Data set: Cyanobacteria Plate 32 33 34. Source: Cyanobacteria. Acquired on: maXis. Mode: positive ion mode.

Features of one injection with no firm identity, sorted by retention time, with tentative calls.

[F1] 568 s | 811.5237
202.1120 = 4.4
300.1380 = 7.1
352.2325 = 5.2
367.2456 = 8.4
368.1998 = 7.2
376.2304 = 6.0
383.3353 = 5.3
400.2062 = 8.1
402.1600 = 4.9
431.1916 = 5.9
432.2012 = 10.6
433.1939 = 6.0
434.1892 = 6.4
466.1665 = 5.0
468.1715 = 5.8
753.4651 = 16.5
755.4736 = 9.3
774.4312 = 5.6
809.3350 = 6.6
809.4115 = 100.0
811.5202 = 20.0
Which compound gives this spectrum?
Tentative composition C46H77NaO8P+. This ion alone may not settle the call.

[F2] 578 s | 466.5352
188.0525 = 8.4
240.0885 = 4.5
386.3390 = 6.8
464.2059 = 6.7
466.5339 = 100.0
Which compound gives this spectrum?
Tentative composition C32H68N+.

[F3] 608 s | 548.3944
95.0839 = 6.3
103.0529 = 5.6
105.0710 = 28.8
106.0733 = 4.0
109.0677 = 4.3
119.0862 = 10.2 "C9H11+"
121.0634 = 6.0
121.1001 = 4.1 "C9H13+"
123.0796 = 5.3 "C8H11O+"
133.0649 = 100.0 "C9H9O+"
134.0687 = 12.2
135.1153 = 10.6
137.0967 = 3.7
137.1325 = 10.4 "C10H17+"
151.0757 = 13.6 "C9H11O2+"
152.0753 = 3.9
161.1318 = 35.5 "C12H17+"
171.1341 = 6.4
179.1437 = 46.3 "C12H19O+"
180.1460 = 6.3
197.1528 = 7.0 "C12H21O2+"
198.1588 = 3.7
329.2112 = 66.2 "C21H29O3+"
330.2140 = 12.3
331.2137 = 5.8
361.2323 = 3.6
383.2182 = 12.8
546.4684 = 4.2
What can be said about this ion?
Likely formula C32H50O6 ([M+NH4]+, ion C32H54NO6+). (p = 0.77)
